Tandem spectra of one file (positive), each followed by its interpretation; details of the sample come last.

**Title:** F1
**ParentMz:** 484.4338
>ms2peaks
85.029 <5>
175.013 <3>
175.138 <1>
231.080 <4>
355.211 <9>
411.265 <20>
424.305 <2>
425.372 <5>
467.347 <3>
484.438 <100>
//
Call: Ion formula probably C29H58NO4+. A better scan would help confirm this. RT = 248 s

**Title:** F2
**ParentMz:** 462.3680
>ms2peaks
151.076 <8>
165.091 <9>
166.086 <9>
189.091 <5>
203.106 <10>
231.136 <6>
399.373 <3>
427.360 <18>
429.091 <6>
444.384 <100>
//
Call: Ion formula probably C25H53NO4P+. Some main peaks are unassigned, so the spectrum may be mixed. RT = 260 s

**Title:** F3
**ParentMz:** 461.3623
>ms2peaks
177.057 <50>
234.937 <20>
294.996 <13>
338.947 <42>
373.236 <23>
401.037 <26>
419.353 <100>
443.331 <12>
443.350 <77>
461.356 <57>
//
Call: Mass differences fit C2H2O to 419.353. RT = 265 s

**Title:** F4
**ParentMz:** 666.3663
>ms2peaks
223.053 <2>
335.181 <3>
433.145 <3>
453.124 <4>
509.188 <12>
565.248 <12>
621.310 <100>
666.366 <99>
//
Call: Mass differences fit C2H7N to 621.310. Candidate ion formulas, none certain: C31H56NO14+ (96% of fragment height). RT = 286 s

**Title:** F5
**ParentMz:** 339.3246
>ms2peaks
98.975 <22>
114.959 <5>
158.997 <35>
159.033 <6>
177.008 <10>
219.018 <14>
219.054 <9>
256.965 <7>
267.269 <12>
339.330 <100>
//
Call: Unknown. RT = 298 s

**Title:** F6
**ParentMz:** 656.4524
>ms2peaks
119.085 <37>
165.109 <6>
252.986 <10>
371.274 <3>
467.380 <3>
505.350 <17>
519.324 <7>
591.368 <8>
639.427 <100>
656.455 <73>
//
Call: Mass differences fit NH3 to 639.427. By mass alone: 119.085 C9H11+. RT = 303 s

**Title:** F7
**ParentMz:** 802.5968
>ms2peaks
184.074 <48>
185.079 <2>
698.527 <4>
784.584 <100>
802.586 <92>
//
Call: Likely formula C44H84NO9P ([M+H]+, ion C44H85NO9P+). Class: Glycerophospholipids. RT = 310 s.
Peaks:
184.074 C5H15NO4P+
784.584 C44H83NO8P+ (loss of H2O)
802.586 C44H85NO9P+ (precursor)

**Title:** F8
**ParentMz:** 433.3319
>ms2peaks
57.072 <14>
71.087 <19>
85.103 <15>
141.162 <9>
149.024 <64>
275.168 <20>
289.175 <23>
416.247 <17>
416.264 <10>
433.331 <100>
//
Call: Ion formula C27H45O4+; adduct and structure open. A better scan would help confirm this. RT = 313 s

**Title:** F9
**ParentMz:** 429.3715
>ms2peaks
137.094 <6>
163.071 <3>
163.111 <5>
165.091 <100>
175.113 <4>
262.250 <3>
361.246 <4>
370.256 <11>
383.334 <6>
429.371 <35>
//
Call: Ion formula probably C29H49O2+. RT = 316 s.
Peaks:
163.111 C11H15O+
165.091 C10H13O2+
429.371 C29H49O2+ (precursor)

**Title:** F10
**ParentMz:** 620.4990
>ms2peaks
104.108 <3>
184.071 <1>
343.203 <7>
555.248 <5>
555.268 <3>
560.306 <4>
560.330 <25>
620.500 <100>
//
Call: Ion formula probably C34H71NO6P+. RT = 331 s

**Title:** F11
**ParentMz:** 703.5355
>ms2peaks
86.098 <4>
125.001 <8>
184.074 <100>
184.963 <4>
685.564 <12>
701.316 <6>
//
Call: A weak lead: SM 33:2;O3, C38H75N2O7P, [M+H]+. RT = 349 s.
Peaks:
125.001 C2H6O4P+
184.074 C5H15NO4P+

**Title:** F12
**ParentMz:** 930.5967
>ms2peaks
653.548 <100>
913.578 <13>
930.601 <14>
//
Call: Probably PI 40:6, C49H83O13P, as [M+NH4]+. The selected precursor is its M+2 isotope peak. RT = 362 s

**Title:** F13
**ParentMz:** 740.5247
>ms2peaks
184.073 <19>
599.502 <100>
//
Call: Ion formula probably C41H75NO8P+. A better scan would help confirm this. RT = 365 s.
Peaks:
184.073 C5H15NO4P+
599.502 C39H67O4+ (loss of C2H8NO4P)

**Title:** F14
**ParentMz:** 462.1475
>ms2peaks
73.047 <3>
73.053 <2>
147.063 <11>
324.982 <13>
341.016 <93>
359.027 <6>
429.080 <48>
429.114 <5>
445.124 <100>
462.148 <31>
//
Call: Reads as siloxane background ion. RT = 367 s

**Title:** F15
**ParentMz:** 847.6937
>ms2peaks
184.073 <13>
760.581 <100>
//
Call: Probably PC 39:1, C47H92NO8P, as [M+NH4]+. RT = 402 s.
Peaks:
184.073 C5H15NO4P+
760.581 C42H83NO8P+ (loss of C5H13N)

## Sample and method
Sample origin: Homo sapiens
Material: plasma
Clinical group: control
Data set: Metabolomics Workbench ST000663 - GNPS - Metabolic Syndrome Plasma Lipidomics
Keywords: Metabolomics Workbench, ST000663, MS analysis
